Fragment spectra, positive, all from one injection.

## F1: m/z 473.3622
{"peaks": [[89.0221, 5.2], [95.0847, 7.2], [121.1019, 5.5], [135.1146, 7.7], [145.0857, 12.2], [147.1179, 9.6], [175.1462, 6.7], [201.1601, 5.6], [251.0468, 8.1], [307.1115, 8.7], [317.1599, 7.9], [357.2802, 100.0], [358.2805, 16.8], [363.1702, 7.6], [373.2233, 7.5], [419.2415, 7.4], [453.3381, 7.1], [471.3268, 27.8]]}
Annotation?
Tentative composition C30H49O4+. tR 7.3 min.

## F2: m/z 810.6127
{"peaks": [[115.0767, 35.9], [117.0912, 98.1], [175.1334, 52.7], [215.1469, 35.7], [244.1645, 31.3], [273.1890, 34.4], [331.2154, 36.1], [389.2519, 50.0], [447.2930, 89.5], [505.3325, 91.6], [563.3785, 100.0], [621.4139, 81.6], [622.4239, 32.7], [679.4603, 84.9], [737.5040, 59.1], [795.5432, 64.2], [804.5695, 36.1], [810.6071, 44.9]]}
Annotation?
Low-mass fragments fit 117.0912 C6H13O2+. Formula: undetermined. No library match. tR 8.8 min.

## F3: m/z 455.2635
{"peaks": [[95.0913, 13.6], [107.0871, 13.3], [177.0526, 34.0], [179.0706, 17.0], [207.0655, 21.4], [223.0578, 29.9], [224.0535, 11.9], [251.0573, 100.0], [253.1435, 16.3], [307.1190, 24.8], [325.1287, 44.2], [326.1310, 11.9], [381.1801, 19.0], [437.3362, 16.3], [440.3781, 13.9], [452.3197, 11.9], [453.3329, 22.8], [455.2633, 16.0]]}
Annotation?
Tentative composition C24H39O8+. Some main peaks are unassigned, so the spectrum may be mixed. tR 7.5 min.

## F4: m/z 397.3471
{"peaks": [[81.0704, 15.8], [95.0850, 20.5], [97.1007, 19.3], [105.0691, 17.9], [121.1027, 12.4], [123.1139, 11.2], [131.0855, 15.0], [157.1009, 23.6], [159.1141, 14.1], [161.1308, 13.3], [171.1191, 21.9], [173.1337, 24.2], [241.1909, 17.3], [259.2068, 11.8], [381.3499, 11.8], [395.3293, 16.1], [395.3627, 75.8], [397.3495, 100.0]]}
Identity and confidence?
Low-mass fragments fit 157.1009 C12H13+, 131.0855 C10H11+, 105.0691 C8H9+, 97.1007 C7H13+, 95.0850 C7H11+. Formula: undetermined. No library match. tR 8.1 min.

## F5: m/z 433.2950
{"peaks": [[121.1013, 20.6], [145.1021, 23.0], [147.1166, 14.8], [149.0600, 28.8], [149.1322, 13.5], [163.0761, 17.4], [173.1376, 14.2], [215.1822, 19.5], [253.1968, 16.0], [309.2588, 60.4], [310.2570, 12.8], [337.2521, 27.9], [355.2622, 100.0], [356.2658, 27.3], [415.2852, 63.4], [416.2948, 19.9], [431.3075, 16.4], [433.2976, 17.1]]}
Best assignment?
Low-mass fragments fit 149.1322 C11H17+, 147.1166 C11H15+, 121.1013 C9H13+. Formula: undetermined. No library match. tR 5.9 min.

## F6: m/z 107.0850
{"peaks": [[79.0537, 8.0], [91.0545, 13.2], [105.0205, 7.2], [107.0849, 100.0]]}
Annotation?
Tentative composition C8H11+. Estimated probability 0.52. tR 1.0 min.
Annotated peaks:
- m/z 79.0537 C6H7+ (C2H4 lost)
- m/z 91.0545 C7H7+ (CH4 lost)
- m/z 107.0849 C8H11+ precursor

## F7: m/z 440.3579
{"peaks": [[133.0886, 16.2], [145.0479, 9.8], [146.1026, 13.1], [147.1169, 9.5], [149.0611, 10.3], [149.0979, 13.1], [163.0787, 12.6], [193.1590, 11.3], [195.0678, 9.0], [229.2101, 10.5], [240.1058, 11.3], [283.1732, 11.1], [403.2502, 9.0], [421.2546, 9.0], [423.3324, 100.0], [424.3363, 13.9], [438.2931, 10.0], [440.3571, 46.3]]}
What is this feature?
Tentative composition C22H50NO7+. The call may need more than this one scan. Estimated probability 0.71. tR 5.6 min.
Annotated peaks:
- m/z 147.1169 C11H15+
- m/z 193.1590 C13H21O+
- m/z 423.3324 C22H47O7+ (NH3 lost)
- m/z 440.3571 C22H50NO7+ precursor
Chance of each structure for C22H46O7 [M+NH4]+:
- 0.30 CCCCCCCCCCOCCOCCOCCOCCOCCOCCO
- 0.03 CC(C)CCCCCCCOCCOCCOCCOCCOCCOCCO
- 0.67 something else

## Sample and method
Species: Homo sapiens
Acquired on: maXis
This injection: material: feces
Title: Danone fermentation study
